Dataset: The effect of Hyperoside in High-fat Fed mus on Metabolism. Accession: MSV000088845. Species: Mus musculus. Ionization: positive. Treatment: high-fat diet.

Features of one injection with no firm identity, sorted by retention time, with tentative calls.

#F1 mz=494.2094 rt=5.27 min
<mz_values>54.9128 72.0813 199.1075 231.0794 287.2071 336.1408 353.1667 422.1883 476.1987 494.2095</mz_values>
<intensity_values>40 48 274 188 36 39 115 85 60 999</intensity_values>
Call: No annotation.

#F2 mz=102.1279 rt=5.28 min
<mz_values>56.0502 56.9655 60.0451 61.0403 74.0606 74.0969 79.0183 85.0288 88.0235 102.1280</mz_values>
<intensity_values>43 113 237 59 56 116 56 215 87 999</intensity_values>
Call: Likely formula C6H15N ([M+H]+, ion C6H16N+).

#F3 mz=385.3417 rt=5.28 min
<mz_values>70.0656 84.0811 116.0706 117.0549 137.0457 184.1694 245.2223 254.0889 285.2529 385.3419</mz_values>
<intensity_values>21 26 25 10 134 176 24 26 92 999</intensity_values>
<annotation>"C4H8N+" "C5H10N+" "C5H10NO2+" "C5H9O3+" "" "C11H22NO+" "C13H29N2O2+" "" "C16H33N2O2+" "C22H45N2O3+ precursor"</annotation>
Call: Best ion formula, uncertain: C22H45N2O3+.

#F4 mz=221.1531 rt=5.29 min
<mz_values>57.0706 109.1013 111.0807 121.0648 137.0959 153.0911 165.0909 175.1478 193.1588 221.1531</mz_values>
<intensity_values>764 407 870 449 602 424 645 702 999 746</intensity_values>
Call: The ion at 111.0807 would be the monomer if this is a proton-bound dimer. Precursor loses CO to 193.1588, CH2O2 to 175.1478, C4H8 to 165.0909, C5H8 to 153.0911. Small ions: 165.0909 C10H13O2+, 153.0911 C9H13O2+, 137.0959 C9H13O+, 121.0648 C8H9O+, 111.0807 C7H11O+, 109.1013 C8H13+.

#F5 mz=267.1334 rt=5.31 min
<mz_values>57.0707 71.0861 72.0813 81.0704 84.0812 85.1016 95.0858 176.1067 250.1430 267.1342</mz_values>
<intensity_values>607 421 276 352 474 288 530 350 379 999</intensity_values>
<annotation>"C4H9+" "C5H11+" "C4H10N+" "C6H9+" "C5H10N+" "C6H13+" "C7H11+" "C11H14NO+ (C2H5NO3 lost)" "" "C13H19N2O4+ precursor"</annotation>
Call: Best ion formula, uncertain: C13H19N2O4+.

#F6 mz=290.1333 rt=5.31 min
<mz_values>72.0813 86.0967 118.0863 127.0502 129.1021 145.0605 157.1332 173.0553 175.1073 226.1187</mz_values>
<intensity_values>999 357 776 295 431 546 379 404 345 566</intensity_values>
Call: Precursor loses CH2O2 + H2O to 226.1187. Small ions: 173.0553 C6H9N2O4+, 157.1332 C8H17N2O+, 145.0605 C5H9N2O3+, 129.1021 C6H13N2O+, 127.0502 C5H7N2O2+, 118.0863 C5H12NO2+, 86.0967 C5H12N+. Commonly read as 86.0967 (leucine or isoleucine immonium), though other structures fit.

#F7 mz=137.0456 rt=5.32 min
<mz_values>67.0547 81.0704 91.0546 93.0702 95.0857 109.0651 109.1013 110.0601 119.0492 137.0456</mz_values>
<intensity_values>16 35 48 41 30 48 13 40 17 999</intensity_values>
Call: Composition C5H5N4O+; not identified further.

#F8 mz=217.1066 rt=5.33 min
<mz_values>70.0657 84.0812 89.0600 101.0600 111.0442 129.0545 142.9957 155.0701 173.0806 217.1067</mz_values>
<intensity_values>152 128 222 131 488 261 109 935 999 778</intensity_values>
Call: Small ions: 173.0806 C8H13O4+, 155.0701 C8H11O3+, 129.0545 C6H9O3+, 111.0442 C6H7O2+, 101.0600 C5H9O2+, 89.0600 C4H9O2+, 84.0812 C5H10N+. Commonly read as 89.0600 (polyethylene glycol unit), though other structures fit.

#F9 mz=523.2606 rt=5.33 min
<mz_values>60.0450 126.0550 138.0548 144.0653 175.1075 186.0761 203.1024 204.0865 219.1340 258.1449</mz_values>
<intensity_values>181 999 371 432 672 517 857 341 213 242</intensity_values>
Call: Ranked ion formulas (unconfirmed): C21H39N4O11+ 0.10. Small ions: 144.0653 C6H10NO3+, 138.0548 C7H8NO2+, 126.0550 C6H8NO2+.

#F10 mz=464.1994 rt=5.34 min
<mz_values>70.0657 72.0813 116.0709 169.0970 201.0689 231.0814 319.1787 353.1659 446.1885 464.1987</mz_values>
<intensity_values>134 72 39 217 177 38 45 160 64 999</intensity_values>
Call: Small ions: 169.0970 C8H13N2O2+, 116.0709 C5H10NO2+.

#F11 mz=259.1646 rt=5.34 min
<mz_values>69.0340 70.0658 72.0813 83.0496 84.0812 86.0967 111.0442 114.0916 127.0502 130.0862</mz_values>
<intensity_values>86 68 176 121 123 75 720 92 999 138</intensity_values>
<annotation>"C4H5O+" "C4H8N+" "C4H10N+" "C5H7O+" "C5H10N+" "C5H12N+" "C6H7O2+" "C6H12NO+" "C5H7N2O2+" "C6H12NO2+"</annotation>
Call: Likely formula C12H22N2O4 ([M+H]+, ion C12H23N2O4+).

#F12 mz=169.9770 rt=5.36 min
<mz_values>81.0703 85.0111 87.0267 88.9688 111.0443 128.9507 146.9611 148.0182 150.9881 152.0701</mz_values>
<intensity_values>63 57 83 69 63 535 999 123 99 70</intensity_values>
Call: Likely iron adduct ion: FeC4H6N2O2+.

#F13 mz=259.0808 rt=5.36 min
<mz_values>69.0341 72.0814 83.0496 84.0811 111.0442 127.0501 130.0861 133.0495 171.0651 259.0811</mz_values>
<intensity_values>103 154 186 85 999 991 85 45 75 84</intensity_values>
<annotation>"C4H5O+" "" "C5H7O+" "" "C6H7O2+" "" "" "C5H9O4+" "C8H11O4+ (C3H4O3 lost)" "C11H15O7+ precursor"</annotation>
Call: Best ion formula, uncertain: C11H15O7+.

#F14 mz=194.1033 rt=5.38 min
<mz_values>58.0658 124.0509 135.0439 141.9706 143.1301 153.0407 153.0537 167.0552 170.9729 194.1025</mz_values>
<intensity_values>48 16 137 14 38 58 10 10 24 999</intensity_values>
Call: Best ion formula, uncertain: C8H12N5O+. The call may need more than this one scan.

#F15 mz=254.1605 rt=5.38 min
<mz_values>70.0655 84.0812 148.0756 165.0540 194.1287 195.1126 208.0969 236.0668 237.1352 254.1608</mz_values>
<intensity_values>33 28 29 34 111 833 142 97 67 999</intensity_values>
<annotation>"" "" "" "" "C10H16N3O+ (CH4N2O lost)" "C10H15N2O2+ (CH5N3 lost)" "" "" "C11H17N4O2+ (NH3 lost)" "C11H20N5O2+ precursor"</annotation>
Call: [M+H]+ of C11H19N5O2; a weak lead is Verpacamide A, NC(N)=NCCCC1NC(=O)C2CCCN2C1=O or something close to it. Class: Carboxylic acids and derivatives.
Candidates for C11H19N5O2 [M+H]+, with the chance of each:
Verpacamide A, NC(N)=NCCCC1NC(=O)C2CCCN2C1=O 56%
something else 44%

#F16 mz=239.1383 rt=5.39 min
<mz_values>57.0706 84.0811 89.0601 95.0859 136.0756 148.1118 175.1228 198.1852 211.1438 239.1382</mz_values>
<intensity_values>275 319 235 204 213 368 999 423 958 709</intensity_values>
<annotation>"C4H9+" "C5H10N+" "" "C7H11+" "C8H10NO+" "C10H14N+ (C2H5NO3 lost)" "C11H15N2+ (CH2O2 + H2O lost)" "" "C11H19N2O2+ (CO lost)" "C12H19N2O3+ precursor"</annotation>
Call: Best ion formula, uncertain: C12H19N2O3+.
Candidates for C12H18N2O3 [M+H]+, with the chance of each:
Nealbarbital, C=CCC1(CC(C)(C)C)C(=O)NC(=O)NC1=O 46%
something else 54%

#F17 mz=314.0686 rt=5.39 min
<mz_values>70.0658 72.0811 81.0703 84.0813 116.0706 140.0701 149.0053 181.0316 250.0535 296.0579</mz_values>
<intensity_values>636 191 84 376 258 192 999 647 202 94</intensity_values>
<annotation>"C4H8N+" "C4H10N+" "C6H9+" "C5H10N+" "C5H10NO2+" "C7H10NO2+" "C8H5OS+" "C9H9O2S+" "C12H12NO3S+ (CH2O2 + H2O lost)" "C13H14NO5S+ (H2O lost)"</annotation>
Call: Best ion formula, uncertain: C13H16NO6S+.

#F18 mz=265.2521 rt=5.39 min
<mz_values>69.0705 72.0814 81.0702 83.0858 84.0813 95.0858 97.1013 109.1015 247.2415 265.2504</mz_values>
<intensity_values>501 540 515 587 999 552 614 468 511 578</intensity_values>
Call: Precursor loses H2O to 247.2415. Small ions: 109.1015 C8H13+, 97.1013 C7H13+, 95.0858 C7H11+, 83.0858 C6H11+, 81.0702 C6H9+.

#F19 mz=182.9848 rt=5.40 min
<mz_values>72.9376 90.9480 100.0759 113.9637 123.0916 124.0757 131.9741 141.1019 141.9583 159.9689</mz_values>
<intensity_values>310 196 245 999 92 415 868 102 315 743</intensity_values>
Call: Reads as inorganic or metal-containing ion.

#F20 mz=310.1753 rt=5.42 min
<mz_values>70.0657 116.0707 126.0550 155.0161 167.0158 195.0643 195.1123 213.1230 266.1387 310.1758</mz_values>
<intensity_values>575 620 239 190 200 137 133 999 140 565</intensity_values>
<annotation>"C4H8N+" "C5H10NO2+" "C6H8NO2+" "" "" "C10H11O4+" "C10H15N2O2+" "C10H17N2O3+ (C5H7NO lost)" "C14H20NO4+ (CH4N2 lost)" "C15H24N3O4+ precursor"</annotation>
Call: Likely Pro-Pro-Pro, O=C(O)C1CCCN1C(=O)C1CCCN1C(=O)C1CCCN1 or a close isomer (C15H23N3O4, [M+H]+). Class: Polypeptides.
Candidates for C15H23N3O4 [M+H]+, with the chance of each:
Pro-Pro-Pro, O=C(O)C1CCCN1C(=O)C1CCCN1C(=O)C1CCCN1 73%
something else 27%

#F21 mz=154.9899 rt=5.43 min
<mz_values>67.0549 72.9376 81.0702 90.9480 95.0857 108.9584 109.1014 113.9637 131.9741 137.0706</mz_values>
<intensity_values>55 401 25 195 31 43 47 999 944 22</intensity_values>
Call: Reads as inorganic or metal-containing ion.

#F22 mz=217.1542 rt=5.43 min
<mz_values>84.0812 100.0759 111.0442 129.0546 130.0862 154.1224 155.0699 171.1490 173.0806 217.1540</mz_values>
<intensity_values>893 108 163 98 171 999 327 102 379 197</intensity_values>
<annotation>"C5H10N+" "C5H10NO+" "C6H7O2+" "C6H9O3+ (C4H12N2 lost)" "C6H12NO2+ (C4H9NO lost)" "C9H16NO+ (CH5NO2 lost)" "" "C9H19N2O+ (CH2O2 lost)" "" "C10H21N2O3+ precursor"</annotation>
Call: Likely formula C10H20N2O3 ([M+H]+, ion C10H21N2O3+). Class: Carboxylic acids and derivatives.

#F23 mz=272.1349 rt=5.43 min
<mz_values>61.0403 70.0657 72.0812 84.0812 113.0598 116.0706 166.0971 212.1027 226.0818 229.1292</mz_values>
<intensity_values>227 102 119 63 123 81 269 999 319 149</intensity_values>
<annotation>"" "C4H8N+" "C4H10N+" "C5H10N+" "C6H9O2+" "C5H10NO2+" "C8H12N3O+" "C9H14N3O3+ (CH4N2O lost)" "C9H12N3O4+ (CH6N2 lost)" "C9H17N4O3+ (HNCO lost)"</annotation>
Call: Likely formula C10H17N5O4 ([M+H]+, ion C10H18N5O4+).

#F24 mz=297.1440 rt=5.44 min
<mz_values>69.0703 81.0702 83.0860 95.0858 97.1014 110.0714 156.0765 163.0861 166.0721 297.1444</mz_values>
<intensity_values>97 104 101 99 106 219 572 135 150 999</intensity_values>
<annotation>"C5H9+" "C6H9+" "C6H11+" "C7H11+" "C7H13+" "" "" "C9H11N2O+" "" "C14H21N2O5+ precursor"</annotation>
Call: Best ion formula, uncertain: C14H21N2O5+. The call may need more than this one scan.

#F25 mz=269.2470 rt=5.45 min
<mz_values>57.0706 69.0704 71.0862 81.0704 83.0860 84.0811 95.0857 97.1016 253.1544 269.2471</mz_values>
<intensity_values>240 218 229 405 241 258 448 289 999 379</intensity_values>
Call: Small ions: 97.1016 C7H13+, 95.0857 C7H11+.

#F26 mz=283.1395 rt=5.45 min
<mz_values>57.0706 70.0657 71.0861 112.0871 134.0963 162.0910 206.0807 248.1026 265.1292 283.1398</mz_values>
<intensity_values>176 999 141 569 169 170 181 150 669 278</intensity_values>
<annotation>"C4H9+" "C4H8N+" "C5H11+" "C5H10N3+" "C9H12N+" "C10H12NO+" "C11H12NO3+ (CH7N3O lost)" "C12H14N3O3+ (H2O + NH3 lost)" "C12H17N4O3+ (H2O lost)" "C12H19N4O4+ precursor"</annotation>
Call: Likely formula C12H18N4O4 ([M+H]+, ion C12H19N4O4+). Class: Carboxylic acids and derivatives.
Candidates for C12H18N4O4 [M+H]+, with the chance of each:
N=C(N)NCCCC(C(=O)O)n1c(C=O)ccc1CO (in silico) 13%
NC(N)=NCCCC(N=Cc1ccc(CO)o1)C(=O)O 9%
something else 78%

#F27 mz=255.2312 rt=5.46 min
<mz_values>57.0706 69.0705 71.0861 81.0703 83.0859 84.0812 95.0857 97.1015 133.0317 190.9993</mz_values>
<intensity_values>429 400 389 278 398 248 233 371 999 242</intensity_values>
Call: Small ions: 97.1015 C7H13+, 95.0857 C7H11+, 83.0859 C6H11+, 81.0703 C6H9+.

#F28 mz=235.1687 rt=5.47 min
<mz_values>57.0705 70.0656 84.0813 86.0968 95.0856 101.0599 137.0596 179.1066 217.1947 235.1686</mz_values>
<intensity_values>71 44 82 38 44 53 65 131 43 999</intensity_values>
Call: Precursor loses C4H8 to 179.1066. Small ions: 101.0599 C5H9O2+, 95.0856 C7H11+, 86.0968 C5H12N+, 70.0656 C4H8N+. Commonly read as 86.0968 (leucine or isoleucine immonium), 70.0656 (proline immonium), though other structures fit.

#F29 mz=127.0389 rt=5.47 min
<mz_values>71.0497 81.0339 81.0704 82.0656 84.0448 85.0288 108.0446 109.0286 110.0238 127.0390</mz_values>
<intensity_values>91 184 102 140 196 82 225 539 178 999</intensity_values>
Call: Precursor loses H2O to 109.0286, C2H2O to 85.0288, CH2O2 to 81.0339. Small ions: 109.0286 C6H5O2+, 85.0288 C4H5O2+, 81.0339 C5H5O+.

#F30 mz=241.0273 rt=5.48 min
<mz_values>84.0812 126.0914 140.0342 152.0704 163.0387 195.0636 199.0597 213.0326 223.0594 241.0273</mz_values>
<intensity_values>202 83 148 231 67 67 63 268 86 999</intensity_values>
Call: Precursor loses CO to 213.0326. Small ions: 140.0342 C6H6NO3+.
